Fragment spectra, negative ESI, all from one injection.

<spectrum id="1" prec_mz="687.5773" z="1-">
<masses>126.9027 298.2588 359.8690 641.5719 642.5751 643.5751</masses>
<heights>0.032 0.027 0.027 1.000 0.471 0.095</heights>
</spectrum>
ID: Likely inorganic or metal-containing ion. tR 10.3 min.

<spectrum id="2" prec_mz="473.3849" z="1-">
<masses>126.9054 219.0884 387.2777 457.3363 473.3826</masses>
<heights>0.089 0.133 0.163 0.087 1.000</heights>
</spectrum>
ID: Tentative composition C27H53O6-. This scan alone may not settle the call. tR 10.3 min.

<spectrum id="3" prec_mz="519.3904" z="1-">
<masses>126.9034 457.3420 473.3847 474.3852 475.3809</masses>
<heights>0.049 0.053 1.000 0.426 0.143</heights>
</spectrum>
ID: Ion formula C28H55O8-; adduct and structure open. This scan alone may not settle the call. tR 10.3 min.
Assigned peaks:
  m/z 473.3847 C27H53O6- (loss of CH2O2)

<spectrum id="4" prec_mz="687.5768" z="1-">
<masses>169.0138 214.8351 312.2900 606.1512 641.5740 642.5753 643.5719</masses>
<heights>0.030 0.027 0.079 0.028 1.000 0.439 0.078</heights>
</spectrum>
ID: Likely inorganic or metal-containing ion. tR 10.4 min.

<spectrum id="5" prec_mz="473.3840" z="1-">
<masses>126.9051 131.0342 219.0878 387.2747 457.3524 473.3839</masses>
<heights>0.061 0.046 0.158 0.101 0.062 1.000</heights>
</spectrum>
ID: Tentative composition C27H53O6-. This scan alone may not settle the call. tR 10.4 min.
Assigned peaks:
  m/z 131.0342 C5H7O4-
  m/z 219.0878 C9H15O6-
  m/z 387.2747 C21H39O6- (loss of C6H14)
  m/z 457.3524 C26H49O6- (loss of CH4)
  m/z 473.3839 precursor

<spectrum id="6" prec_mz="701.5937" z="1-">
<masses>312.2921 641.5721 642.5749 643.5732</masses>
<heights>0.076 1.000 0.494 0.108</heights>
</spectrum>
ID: Tentative composition C41H81O8-. This ion alone may not settle the call. tR 10.4 min.
Assigned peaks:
  m/z 641.5721 C39H77O6- (loss of C2H4O2)

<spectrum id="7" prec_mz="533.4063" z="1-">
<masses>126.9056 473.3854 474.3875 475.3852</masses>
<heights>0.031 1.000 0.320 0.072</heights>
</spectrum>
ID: Tentative composition C29H57O8-. This ion alone may not settle the call. tR 10.4 min.
Assigned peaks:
  m/z 473.3854 C27H53O6- (loss of C2H4O2)

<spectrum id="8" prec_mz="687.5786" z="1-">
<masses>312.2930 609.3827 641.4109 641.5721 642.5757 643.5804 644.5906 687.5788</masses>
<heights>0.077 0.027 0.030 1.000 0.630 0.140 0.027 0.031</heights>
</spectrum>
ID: Likely inorganic or metal-containing ion. tR 10.4 min.

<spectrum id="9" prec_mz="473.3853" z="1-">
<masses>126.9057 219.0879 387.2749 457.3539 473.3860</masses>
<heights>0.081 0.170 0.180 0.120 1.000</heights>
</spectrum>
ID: Tentative composition C27H53O6-. This scan alone may not settle the call. tR 10.4 min.
Assigned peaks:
  m/z 219.0879 C9H15O6-
  m/z 387.2749 C21H39O6- (loss of C6H14)
  m/z 457.3539 C26H49O6- (loss of CH4)
  m/z 473.3860 precursor

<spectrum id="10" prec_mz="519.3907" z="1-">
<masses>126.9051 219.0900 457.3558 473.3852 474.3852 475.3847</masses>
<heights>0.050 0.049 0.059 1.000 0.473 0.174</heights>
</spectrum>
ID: Tentative composition C28H55O8-. This scan alone may not settle the call. tR 10.4 min.
Assigned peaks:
  m/z 473.3852 C27H53O6- (loss of CH2O2)

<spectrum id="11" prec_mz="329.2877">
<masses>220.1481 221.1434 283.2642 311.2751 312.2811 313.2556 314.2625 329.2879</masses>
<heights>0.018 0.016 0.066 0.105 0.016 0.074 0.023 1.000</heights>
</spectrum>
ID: Tentative composition C20H41OS-. This scan alone may not settle the call. tR 10.4 min.

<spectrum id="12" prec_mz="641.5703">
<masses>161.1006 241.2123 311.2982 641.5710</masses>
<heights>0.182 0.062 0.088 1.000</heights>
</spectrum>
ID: Ion formula C39H77O6-; adduct and structure open. This scan alone may not settle the call. tR 10.4 min.

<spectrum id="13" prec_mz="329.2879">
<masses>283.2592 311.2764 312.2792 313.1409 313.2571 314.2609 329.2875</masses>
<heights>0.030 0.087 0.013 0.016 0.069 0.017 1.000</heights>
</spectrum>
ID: Tentative composition C20H41OS-. This scan alone may not settle the call. tR 10.4 min.

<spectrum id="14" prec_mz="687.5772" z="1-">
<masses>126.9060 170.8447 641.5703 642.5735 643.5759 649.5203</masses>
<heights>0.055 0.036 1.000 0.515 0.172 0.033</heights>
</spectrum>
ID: Likely inorganic or metal-containing ion. tR 10.4 min.

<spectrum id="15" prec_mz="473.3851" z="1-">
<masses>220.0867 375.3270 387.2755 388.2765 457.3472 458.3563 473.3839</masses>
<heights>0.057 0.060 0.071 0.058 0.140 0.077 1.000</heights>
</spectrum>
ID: Tentative composition C27H53O6-. This scan alone may not settle the call. tR 10.4 min.

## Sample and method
Organism: Asparagopsis taxiformis
MS platform: Bruker timsTOF
Run details: sampling year: 2021; material: gametophyte thalli; time: Fall; sample source: sample; site: Shikmona; temp: 27
Dataset: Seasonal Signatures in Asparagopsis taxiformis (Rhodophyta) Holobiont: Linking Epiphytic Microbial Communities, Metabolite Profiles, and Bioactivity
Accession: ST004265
